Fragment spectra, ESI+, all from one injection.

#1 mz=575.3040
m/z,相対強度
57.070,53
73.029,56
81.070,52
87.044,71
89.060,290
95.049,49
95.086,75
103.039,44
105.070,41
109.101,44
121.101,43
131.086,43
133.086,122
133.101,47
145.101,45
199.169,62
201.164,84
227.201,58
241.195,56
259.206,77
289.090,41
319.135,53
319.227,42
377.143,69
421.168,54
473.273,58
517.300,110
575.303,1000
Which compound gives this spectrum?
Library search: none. Tentative formulas, best first: C32H47O7S+ 0.16; C26H48NaO12+ 0.10. By mass alone: 145.101 C11H13+, 131.086 C10H11+, 121.101 C9H13+, 109.101 C8H13+, 105.070 C8H9+, 103.039 C4H7O3+, 95.086 C7H11+, 95.049 C6H7O+, 89.060 C4H9O2+, 87.044 C4H7O2+, 81.070 C6H9+, 73.029 C3H5O2+, 57.070 C4H9+. Commonly read as 89.060 (polyethylene glycol unit), though other structures fit. RT 6.1 min.

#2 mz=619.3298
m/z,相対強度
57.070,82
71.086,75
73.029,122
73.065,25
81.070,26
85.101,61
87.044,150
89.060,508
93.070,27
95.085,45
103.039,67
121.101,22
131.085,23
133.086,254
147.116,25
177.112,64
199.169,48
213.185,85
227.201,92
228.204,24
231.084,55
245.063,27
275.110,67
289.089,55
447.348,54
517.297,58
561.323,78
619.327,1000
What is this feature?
C28H52NaO13+; most likely C28H52O13 as [M+Na]+. No structure assigned. Class: Carboxylic acids and derivatives. Another ion of the same compound would help confirm this. (p = 0.84). RT 6.1 min.
Peaks: 619.327 C28H52NaO13+ (precursor); 561.323 C26H50NaO11+ (C2H2O2 lost); 517.297 C24H46NaO10+; 289.089 C10H18NaO8+; 275.110 C10H20NaO7+; 245.063 C8H14NaO7+; 231.084 C8H16NaO6+; 227.201 C14H27O2+; 213.185 C13H25O2+; 199.169 C12H23O2+; 147.116 C11H15+; 131.085 C10H11+; 121.101 C9H13+; 103.039 C4H7O3+; 95.085 C7H11+; 93.070 C7H9+; 89.060 C4H9O2+; 87.044 C4H7O2+; 85.101 C6H13+; 81.070 C6H9+; 73.065 C4H9O+; 73.029 C3H5O2+; 71.086 C5H11+; 57.070 C4H9+

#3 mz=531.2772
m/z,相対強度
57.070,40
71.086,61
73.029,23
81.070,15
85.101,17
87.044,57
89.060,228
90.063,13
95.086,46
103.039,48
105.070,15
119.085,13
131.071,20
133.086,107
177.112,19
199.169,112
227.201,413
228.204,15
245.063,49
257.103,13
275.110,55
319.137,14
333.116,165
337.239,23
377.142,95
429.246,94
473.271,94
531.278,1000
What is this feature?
Ion formula probably C24H44NaO11+. (p = 0.79). RT 6.1 min.
Peaks: 531.278 C24H44NaO11+ (precursor); 473.271 C22H42NaO9+ (C2H2O2 lost); 429.246 C20H38NaO8+; 377.142 C14H26NaO10+; 337.239 C20H33O4+; 333.116 C12H22NaO9+; 275.110 C10H20NaO7+; 245.063 C8H14NaO7+; 227.201 C14H27O2+; 199.169 C12H23O2+; 131.071 C6H11O3+; 103.039 C4H7O3+; 95.086 C7H11+; 89.060 C4H9O2+; 87.044 C4H7O2+; 85.101 C6H13+; 73.029 C3H5O2+; 71.086 C5H11+; 57.070 C4H9+

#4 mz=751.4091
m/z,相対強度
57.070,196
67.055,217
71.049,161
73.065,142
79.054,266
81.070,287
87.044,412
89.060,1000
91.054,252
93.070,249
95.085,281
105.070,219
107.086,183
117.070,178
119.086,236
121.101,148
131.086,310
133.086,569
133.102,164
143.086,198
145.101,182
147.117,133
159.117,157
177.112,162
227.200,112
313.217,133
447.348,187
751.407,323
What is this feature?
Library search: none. Tentative formulas, best first: C36H63O16+ 0.38. By mass alone: 159.117 C12H15+, 147.117 C11H15+, 145.101 C11H13+, 143.086 C11H11+, 131.086 C10H11+, 121.101 C9H13+, 119.086 C9H11+, 117.070 C9H9+, 107.086 C8H11+, 105.070 C8H9+, 95.085 C7H11+, 93.070 C7H9+, 91.054 C7H7+, 89.060 C4H9O2+, 87.044 C4H7O2+, 81.070 C6H9+, 79.054 C6H7+, 73.065 C4H9O+, 71.049 C4H7O+, 67.055 C5H7+, 57.070 C4H9+. Commonly read as 91.054 (benzyl or tropylium), 89.060 (polyethylene glycol unit), though other structures fit. RT 6.1 min.

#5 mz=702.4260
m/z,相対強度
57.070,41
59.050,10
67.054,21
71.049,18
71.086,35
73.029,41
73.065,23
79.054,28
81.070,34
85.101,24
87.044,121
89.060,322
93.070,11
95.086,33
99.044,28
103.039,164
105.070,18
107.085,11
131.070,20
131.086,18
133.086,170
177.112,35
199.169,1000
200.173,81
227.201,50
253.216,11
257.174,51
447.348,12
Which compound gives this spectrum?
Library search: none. Tentative formulas, best first: C32H64NO15+ 0.40. By mass alone: 103.039 C4H7O3+, 89.060 C4H9O2+, 87.044 C4H7O2+. Commonly read as 89.060 (polyethylene glycol unit), though other structures fit. RT 6.1 min.

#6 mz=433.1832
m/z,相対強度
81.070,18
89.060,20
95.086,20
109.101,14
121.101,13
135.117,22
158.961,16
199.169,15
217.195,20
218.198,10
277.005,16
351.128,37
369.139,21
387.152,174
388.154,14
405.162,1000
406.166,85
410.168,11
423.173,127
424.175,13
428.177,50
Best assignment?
Ion formula probably C21H30NaO8+. Another ion of the same compound would help confirm this. Much of the strong signal is not assigned to this ion. RT 6.1 min.

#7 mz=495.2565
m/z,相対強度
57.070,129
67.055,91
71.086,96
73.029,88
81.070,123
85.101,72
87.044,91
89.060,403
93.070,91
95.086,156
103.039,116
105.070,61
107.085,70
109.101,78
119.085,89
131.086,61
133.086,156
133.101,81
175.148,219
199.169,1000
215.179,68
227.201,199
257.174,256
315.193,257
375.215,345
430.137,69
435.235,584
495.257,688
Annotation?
C24H40NaO9+; most likely C24H40O9 as [M+Na]+. No structure assigned. (p = 0.77). RT 6.1 min.
Peaks: 495.257 C24H40NaO9+ (precursor); 435.235 C22H36NaO7+ (C2H4O2 lost); 375.215 C20H32NaO5+; 315.193 C18H28NaO3+; 257.174 C14H25O4+; 227.201 C14H27O2+; 215.179 C16H23+; 199.169 C12H23O2+; 175.148 C13H19+; 131.086 C10H11+; 119.085 C9H11+; 109.101 C8H13+; 107.085 C8H11+; 105.070 C8H9+; 103.039 C4H7O3+; 95.086 C7H11+; 93.070 C7H9+; 89.060 C4H9O2+; 87.044 C4H7O2+; 85.101 C6H13+; 81.070 C6H9+; 73.029 C3H5O2+; 71.086 C5H11+; 67.055 C5H7+; 57.070 C4H9+

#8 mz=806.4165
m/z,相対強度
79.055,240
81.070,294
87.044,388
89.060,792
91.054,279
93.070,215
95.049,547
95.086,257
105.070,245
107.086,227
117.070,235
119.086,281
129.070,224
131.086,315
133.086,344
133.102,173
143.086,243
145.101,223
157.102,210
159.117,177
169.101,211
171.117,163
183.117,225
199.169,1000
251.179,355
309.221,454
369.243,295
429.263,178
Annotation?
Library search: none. No formula scored well. By mass alone: 171.117 C13H15+, 169.101 C13H13+, 159.117 C12H15+, 157.102 C12H13+, 145.101 C11H13+, 143.086 C11H11+, 131.086 C10H11+, 129.070 C10H9+, 119.086 C9H11+, 117.070 C9H9+, 107.086 C8H11+, 105.070 C8H9+, 95.086 C7H11+, 95.049 C6H7O+, 93.070 C7H9+, 91.054 C7H7+, 89.060 C4H9O2+, 87.044 C4H7O2+, 81.070 C6H9+, 79.055 C6H7+. Commonly read as 91.054 (benzyl or tropylium), 89.060 (polyethylene glycol unit), though other structures fit. RT 6.1 min.

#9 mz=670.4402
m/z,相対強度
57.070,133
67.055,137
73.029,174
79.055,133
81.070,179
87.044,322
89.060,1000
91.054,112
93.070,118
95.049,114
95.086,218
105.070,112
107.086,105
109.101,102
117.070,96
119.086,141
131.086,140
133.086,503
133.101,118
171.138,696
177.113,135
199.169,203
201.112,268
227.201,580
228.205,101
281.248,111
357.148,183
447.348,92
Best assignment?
Ion formula probably C32H64NO13+. Another ion of the same compound would help confirm this. (p = 0.56). RT 6.1 min.
Peaks: 281.248 C18H33O2+; 227.201 C14H27O2+; 201.112 C10H17O4+; 199.169 C12H23O2+; 171.138 C10H19O2+; 131.086 C10H11+; 119.086 C9H11+; 117.070 C9H9+; 109.101 C8H13+; 107.086 C8H11+; 105.070 C8H9+; 95.086 C7H11+; 95.049 C6H7O+; 93.070 C7H9+; 91.054 C7H7+; 89.060 C4H9O2+; 87.044 C4H7O2+; 81.070 C6H9+; 79.055 C6H7+; 73.029 C3H5O2+; 67.055 C5H7+; 57.070 C4H9+

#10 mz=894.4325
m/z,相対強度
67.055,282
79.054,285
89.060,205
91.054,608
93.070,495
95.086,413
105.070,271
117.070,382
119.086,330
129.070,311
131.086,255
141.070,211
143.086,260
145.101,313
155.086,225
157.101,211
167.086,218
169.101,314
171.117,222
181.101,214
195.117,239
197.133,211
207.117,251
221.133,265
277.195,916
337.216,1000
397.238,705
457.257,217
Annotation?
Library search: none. No formula scored well. By mass alone: 171.117 C13H15+, 169.101 C13H13+, 157.101 C12H13+, 155.086 C12H11+, 145.101 C11H13+, 143.086 C11H11+, 141.070 C11H9+, 131.086 C10H11+, 129.070 C10H9+, 119.086 C9H11+, 117.070 C9H9+, 105.070 C8H9+, 95.086 C7H11+, 93.070 C7H9+, 91.054 C7H7+, 89.060 C4H9O2+, 79.054 C6H7+, 67.055 C5H7+. Commonly read as 91.054 (benzyl or tropylium), 89.060 (polyethylene glycol unit), though other structures fit. RT 6.1 min.

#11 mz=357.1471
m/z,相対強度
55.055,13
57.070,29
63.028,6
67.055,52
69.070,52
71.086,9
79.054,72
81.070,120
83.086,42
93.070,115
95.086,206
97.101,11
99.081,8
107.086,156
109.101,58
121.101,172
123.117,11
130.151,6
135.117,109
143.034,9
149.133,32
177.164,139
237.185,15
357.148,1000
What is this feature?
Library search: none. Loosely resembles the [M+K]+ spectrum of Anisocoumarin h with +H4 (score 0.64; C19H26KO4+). Tentative formulas, best first: C24H21O3+ 0.14; C16H25N2O5S+ 0.10. By mass alone: 149.133 C11H17+, 135.117 C10H15+, 123.117 C9H15+, 121.101 C9H13+, 109.101 C8H13+, 107.086 C8H11+, 97.101 C7H13+, 95.086 C7H11+, 93.070 C7H9+, 83.086 C6H11+, 81.070 C6H9+, 79.054 C6H7+, 69.070 C5H9+, 67.055 C5H7+, 57.070 C4H9+, 55.055 C4H7+. RT 6.1 min.

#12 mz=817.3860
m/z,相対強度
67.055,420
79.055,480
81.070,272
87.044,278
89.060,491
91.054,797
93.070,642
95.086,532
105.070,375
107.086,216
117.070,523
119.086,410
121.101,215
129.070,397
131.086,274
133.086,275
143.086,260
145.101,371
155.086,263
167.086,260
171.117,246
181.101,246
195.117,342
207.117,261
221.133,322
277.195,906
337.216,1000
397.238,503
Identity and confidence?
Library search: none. No formula scored well. By mass alone: 171.117 C13H15+, 155.086 C12H11+, 145.101 C11H13+, 143.086 C11H11+, 131.086 C10H11+, 129.070 C10H9+, 121.101 C9H13+, 119.086 C9H11+, 117.070 C9H9+, 107.086 C8H11+, 105.070 C8H9+, 95.086 C7H11+, 93.070 C7H9+, 91.054 C7H7+, 89.060 C4H9O2+, 87.044 C4H7O2+, 81.070 C6H9+, 79.055 C6H7+, 67.055 C5H7+. Commonly read as 91.054 (benzyl or tropylium), 89.060 (polyethylene glycol unit), though other structures fit. RT 6.1 min.

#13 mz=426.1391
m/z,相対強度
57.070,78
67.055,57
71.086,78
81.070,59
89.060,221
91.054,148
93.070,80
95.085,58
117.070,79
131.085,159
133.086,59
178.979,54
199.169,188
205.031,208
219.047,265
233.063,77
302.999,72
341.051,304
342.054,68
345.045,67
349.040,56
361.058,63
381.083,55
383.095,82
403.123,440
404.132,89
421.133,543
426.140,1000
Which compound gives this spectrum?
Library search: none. No formula scored well. By mass alone: 131.085 C10H11+, 117.070 C9H9+, 95.085 C7H11+, 93.070 C7H9+, 91.054 C7H7+, 89.060 C4H9O2+, 81.070 C6H9+, 71.086 C5H11+, 67.055 C5H7+, 57.070 C4H9+. Commonly read as 91.054 (benzyl or tropylium), 89.060 (polyethylene glycol unit), though other structures fit. RT 6.1 min.

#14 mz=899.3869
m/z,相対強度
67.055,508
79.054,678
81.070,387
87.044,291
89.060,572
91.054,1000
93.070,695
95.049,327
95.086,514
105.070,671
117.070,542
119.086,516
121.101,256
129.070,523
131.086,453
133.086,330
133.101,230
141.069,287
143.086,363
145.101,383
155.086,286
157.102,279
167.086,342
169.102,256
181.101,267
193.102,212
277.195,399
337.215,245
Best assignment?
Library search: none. No formula scored well. By mass alone: 169.102 C13H13+, 157.102 C12H13+, 155.086 C12H11+, 145.101 C11H13+, 143.086 C11H11+, 141.069 C11H9+, 131.086 C10H11+, 129.070 C10H9+, 121.101 C9H13+, 119.086 C9H11+, 117.070 C9H9+, 105.070 C8H9+, 95.086 C7H11+, 93.070 C7H9+, 91.054 C7H7+, 89.060 C4H9O2+, 87.044 C4H7O2+, 81.070 C6H9+, 79.054 C6H7+, 67.055 C5H7+. Commonly read as 91.054 (benzyl or tropylium), 89.060 (polyethylene glycol unit), though other structures fit. RT 6.1 min.

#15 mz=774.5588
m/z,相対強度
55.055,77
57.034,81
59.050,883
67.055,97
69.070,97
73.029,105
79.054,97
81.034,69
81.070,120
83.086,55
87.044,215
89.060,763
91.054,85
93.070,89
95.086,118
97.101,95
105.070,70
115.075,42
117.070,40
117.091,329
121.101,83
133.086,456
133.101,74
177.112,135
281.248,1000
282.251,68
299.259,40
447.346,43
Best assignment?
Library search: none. No formula scored well. By mass alone: 121.101 C9H13+, 117.091 C6H13O2+, 105.070 C8H9+, 97.101 C7H13+, 95.086 C7H11+, 93.070 C7H9+, 91.054 C7H7+, 89.060 C4H9O2+, 87.044 C4H7O2+, 83.086 C6H11+, 81.070 C6H9+, 81.034 C5H5O+, 79.054 C6H7+, 73.029 C3H5O2+, 69.070 C5H9+, 67.055 C5H7+, 59.050 C3H7O+, 57.034 C3H5O+, 55.055 C4H7+. Commonly read as 89.060 (polyethylene glycol unit), though other structures fit. RT 6.2 min.

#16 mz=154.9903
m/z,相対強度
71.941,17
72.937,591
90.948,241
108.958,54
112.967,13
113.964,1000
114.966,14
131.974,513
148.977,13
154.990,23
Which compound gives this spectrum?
Likely inorganic or metal-containing ion. (p = 0.80). RT 6.2 min.

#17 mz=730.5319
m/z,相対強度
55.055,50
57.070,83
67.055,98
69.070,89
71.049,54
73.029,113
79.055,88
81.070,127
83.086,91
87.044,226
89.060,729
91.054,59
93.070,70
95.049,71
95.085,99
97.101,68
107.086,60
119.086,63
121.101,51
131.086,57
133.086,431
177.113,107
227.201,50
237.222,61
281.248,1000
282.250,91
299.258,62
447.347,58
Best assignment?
Ion formula probably C36H76NO13+. Another ion of the same compound would help confirm this. (p = 0.89). RT 6.2 min.
Peaks: 299.258 C18H35O3+; 281.248 C18H33O2+; 237.222 C16H29O+; 227.201 C14H27O2+; 131.086 C10H11+; 121.101 C9H13+; 119.086 C9H11+; 107.086 C8H11+; 97.101 C7H13+; 95.085 C7H11+; 95.049 C6H7O+; 93.070 C7H9+; 91.054 C7H7+; 89.060 C4H9O2+; 87.044 C4H7O2+; 83.086 C6H11+; 81.070 C6H9+; 79.055 C6H7+; 73.029 C3H5O2+; 71.049 C4H7O+; 69.070 C5H9+; 67.055 C5H7+; 57.070 C4H9+; 55.055 C4H7+

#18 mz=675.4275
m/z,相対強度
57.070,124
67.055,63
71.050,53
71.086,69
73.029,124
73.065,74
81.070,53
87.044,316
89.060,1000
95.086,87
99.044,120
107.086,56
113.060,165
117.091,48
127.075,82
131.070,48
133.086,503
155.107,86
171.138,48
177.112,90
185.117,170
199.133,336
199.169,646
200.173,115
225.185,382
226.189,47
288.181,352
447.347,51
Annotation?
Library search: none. No formula scored well. By mass alone: 155.107 C9H15O2+, 107.086 C8H11+, 99.044 C5H7O2+, 95.086 C7H11+, 89.060 C4H9O2+, 87.044 C4H7O2+, 81.070 C6H9+, 73.065 C4H9O+, 73.029 C3H5O2+, 71.086 C5H11+, 71.050 C4H7O+, 67.055 C5H7+, 57.070 C4H9+. Commonly read as 89.060 (polyethylene glycol unit), though other structures fit. RT 6.2 min.

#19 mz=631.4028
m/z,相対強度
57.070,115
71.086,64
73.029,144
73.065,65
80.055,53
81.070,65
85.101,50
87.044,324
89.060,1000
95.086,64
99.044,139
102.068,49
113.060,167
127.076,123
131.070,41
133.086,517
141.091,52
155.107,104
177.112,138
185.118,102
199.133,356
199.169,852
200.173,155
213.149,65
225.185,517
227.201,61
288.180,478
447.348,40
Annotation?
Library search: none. Tentative formulas, best first: C33H59O11+ 0.14. By mass alone: 155.107 C9H15O2+, 141.091 C8H13O2+, 127.076 C7H11O2+, 113.060 C6H9O2+, 99.044 C5H7O2+, 95.086 C7H11+, 89.060 C4H9O2+, 87.044 C4H7O2+, 85.101 C6H13+, 81.070 C6H9+, 73.065 C4H9O+, 73.029 C3H5O2+, 71.086 C5H11+, 57.070 C4H9+. Commonly read as 89.060 (polyethylene glycol unit), though other structures fit. RT 6.2 min.

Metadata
MS platform: Q Exactive
Method: C18 RP-UHPLC Q Exactive positive
Run type: blank
Data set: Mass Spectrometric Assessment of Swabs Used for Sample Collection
Keywords: Swab, metabolomics, GNPS, feces
Repository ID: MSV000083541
